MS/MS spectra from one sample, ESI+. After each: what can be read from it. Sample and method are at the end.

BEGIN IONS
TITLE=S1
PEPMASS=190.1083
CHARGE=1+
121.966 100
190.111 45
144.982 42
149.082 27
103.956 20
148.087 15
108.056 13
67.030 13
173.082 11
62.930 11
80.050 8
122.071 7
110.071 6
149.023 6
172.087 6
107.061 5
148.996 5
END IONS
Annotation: Ion formula C9H12N5+; adduct and structure open. Another ion of the same compound would help confirm this. Much of the strong signal is not assigned to this ion. RT 4.9 min.

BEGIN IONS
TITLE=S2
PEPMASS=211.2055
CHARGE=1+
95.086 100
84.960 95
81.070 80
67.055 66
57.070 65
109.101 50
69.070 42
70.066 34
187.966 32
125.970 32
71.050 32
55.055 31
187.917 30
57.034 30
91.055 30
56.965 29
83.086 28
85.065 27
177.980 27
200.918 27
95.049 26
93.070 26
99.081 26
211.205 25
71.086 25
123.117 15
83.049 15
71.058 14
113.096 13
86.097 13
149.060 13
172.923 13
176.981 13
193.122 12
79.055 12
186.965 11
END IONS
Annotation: Low-mass fragments fit 123.117 C9H15+, 113.096 C7H13O+, 109.101 C8H13+, 99.081 C6H11O+, 95.086 C7H11+, 85.065 C5H9O+, 83.086 C6H11+, 83.049 C5H7O+, 81.070 C6H9+, 71.086 C5H11+, 71.050 C4H7O+, 69.070 C5H9+, 67.055 C5H7+, 57.070 C4H9+, 57.034 C3H5O+, 55.055 C4H7+. Formula: undetermined. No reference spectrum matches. RT 7.2 min.

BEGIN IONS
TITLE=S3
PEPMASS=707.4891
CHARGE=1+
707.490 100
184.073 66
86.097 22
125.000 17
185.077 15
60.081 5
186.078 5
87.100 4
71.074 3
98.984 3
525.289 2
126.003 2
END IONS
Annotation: Low-mass fragments fit 86.097 C5H12N+, 60.081 C3H10N+. Formula: undetermined. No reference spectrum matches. RT 3.7 min.

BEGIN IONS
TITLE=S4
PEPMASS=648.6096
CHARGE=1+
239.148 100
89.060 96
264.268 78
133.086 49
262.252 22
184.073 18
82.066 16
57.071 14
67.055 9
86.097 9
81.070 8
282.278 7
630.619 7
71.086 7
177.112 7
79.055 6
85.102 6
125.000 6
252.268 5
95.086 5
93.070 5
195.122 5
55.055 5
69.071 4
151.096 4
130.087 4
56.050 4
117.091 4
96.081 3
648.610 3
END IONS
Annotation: Low-mass fragments fit 95.086 C7H11+, 89.060 C4H9O2+, 86.097 C5H12N+, 85.102 C6H13+, 82.066 C5H8N+, 81.070 C6H9+, 79.055 C6H7+, 71.086 C5H11+, 67.055 C5H7+, 57.071 C4H9+. Often a marker: 89.060 (polyethylene glycol unit); isomers are possible. Formula: undetermined. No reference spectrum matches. RT 4.0 min.

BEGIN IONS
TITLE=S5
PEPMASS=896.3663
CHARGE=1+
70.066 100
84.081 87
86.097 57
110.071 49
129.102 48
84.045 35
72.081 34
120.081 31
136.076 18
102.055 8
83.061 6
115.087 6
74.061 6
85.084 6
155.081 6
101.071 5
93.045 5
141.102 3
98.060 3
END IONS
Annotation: Low-mass fragments fit 120.081 C8H10N+, 115.087 C5H11N2O+, 110.071 C5H8N3+, 102.055 C4H8NO2+, 101.071 C4H9N2O+, 93.045 C5H5N2+, 86.097 C5H12N+, 84.081 C5H10N+, 84.045 C4H6NO+, 83.061 C4H7N2+, 74.061 C3H8NO+, 72.081 C4H10N+, 70.066 C4H8N+. Often a marker: 120.081 (phenylalanine immonium), 110.071 (histidine immonium), 86.097 (leucine or isoleucine immonium); isomers are possible. Formula: undetermined. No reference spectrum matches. RT 6.0 min.

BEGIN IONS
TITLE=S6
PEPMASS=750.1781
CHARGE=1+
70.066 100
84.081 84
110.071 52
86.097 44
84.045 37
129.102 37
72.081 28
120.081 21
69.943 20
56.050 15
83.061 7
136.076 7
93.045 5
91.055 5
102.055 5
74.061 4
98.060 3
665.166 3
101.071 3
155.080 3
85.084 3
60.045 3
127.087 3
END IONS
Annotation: Low-mass fragments fit 136.076 C8H10NO+, 120.081 C8H10N+, 110.071 C5H8N3+, 86.097 C5H12N+, 84.081 C5H10N+, 84.045 C4H6NO+, 83.061 C4H7N2+, 72.081 C4H10N+, 70.066 C4H8N+, 56.050 C3H6N+. Often a marker: 120.081 (phenylalanine immonium), 110.071 (histidine immonium), 86.097 (leucine or isoleucine immonium); isomers are possible. Ranked ion formulas (unconfirmed): C23H36N5O23+, score 0.17. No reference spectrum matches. RT 6.2 min.

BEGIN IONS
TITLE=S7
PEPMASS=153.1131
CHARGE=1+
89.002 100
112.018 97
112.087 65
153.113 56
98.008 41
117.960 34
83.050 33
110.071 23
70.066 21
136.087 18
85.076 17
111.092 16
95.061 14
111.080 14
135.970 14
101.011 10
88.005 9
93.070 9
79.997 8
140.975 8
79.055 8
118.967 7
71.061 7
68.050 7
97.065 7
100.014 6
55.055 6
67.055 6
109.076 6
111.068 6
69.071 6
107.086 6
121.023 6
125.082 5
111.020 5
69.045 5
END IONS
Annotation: Best ion formula, uncertain: C7H13N4+. RT 5.4 min.

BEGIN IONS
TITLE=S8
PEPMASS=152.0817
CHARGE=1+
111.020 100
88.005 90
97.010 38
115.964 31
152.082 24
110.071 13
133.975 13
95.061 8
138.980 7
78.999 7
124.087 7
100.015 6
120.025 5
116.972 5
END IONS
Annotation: Best ion formula, uncertain: C7H10N3O+. Another ion of the same compound would help confirm this. Much of the strong signal is not assigned to this ion. RT 5.0 min.

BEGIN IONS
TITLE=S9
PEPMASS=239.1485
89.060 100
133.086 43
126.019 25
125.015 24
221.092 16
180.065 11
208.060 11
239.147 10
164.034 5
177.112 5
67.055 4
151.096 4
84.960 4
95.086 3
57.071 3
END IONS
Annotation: [M+H]+ of C10H22O6; best candidate, uncertain: pentaethylene glycol, OCCOCCOCCOCCOCCO. (p = 0.53). RT 7.0 min.
Assigned peaks: 89.060 C4H9O2+ | 133.086 C6H13O3+ | 177.112 C8H17O4+ loss of C2H6O2 | 239.147 C10H23O6+ precursor
Chance of each structure for C10H22O6 [M+H]+: pentaethylene glycol, OCCOCCOCCOCCOCCO, p=53% | something else, p=47%

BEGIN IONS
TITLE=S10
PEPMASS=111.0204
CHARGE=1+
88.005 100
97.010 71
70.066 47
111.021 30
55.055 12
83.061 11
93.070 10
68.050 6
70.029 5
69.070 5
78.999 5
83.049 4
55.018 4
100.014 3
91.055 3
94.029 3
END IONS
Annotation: Formula: undetermined. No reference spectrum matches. RT 3.6 min.

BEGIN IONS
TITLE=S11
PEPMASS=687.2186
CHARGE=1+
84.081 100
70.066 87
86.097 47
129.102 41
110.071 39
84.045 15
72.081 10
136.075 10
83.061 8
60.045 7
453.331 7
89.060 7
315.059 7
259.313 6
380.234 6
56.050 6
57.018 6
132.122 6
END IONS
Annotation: Low-mass fragments fit 110.071 C5H8N3+, 89.060 C4H9O2+, 86.097 C5H12N+, 84.081 C5H10N+, 84.045 C4H6NO+, 83.061 C4H7N2+, 72.081 C4H10N+, 70.066 C4H8N+, 60.045 C2H6NO+, 56.050 C3H6N+. Often a marker: 110.071 (histidine immonium), 86.097 (leucine or isoleucine immonium), 84.081 (lysine or pipecolate immonium); isomers are possible. Ranked ion formulas (unconfirmed): C24H39N4O19+, score 0.45. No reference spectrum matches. RT 6.2 min.

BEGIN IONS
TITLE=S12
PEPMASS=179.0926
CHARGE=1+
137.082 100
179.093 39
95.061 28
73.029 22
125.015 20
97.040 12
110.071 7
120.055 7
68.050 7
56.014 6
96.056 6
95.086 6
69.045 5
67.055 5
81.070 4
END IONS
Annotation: Likely formula C8H10N4O ([M+H]+, ion C8H11N4O+). Likely class: Azoles. (p = 0.88). RT 4.3 min.
Assigned peaks: 56.014 C2H2NO+ | 67.055 C5H7+ | 68.050 C4H6N+ | 69.045 C3H5N2+ | 81.070 C6H9+ loss of C2H2N4O | 95.061 C5H7N2+ loss of C3H4N2O | 96.056 C4H6N3+ loss of C4H5NO | 97.040 C4H5N2O+ loss of C4H6N2 | 110.071 C5H8N3+ loss of C3H3NO | 137.082 C6H9N4+ loss of C2H2O | 179.093 C8H11N4O+ precursor
Chance of each structure for C8H10N4O [M+H]+: 5-methyl-3-[(4-methylpyrazol-1-yl)methyl]-1,2,4-oxadiazole, Cc1cnn(Cc2noc(C)n2)c1, p=11% | 5-methyl-3-[(5-methylpyrazol-1-yl)methyl]-1,2,4-oxadiazole, Cc1nc(Cn2nccc2C)no1, p=5% | 5-methyl-3-[(3-methylpyrazol-1-yl)methyl]-1,2,4-oxadiazole, Cc1ccn(Cc2noc(C)n2)n1, p=4% | something else, p=80%

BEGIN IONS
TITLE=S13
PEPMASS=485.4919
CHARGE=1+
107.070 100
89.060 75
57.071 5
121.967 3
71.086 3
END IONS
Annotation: Ranked ion formulas (unconfirmed): C31H65O3+, score 0.86. The first would be C31H64O3 as [M+H]+. Under C31H65O3+: fragments: 107.070 C4H11O3+, 57.071 C4H9+. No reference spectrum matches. RT 4.5 min.

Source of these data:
MS platform: q-exactive plus
Study design: Left ventricles from mice chronically infected with Trypanosoma cruzi and from uninfected controls were divided into inner and outer wall sections. The study maps metabolite distribution across the ventricular wall in infected versus control hearts.
Run type: blank
Project: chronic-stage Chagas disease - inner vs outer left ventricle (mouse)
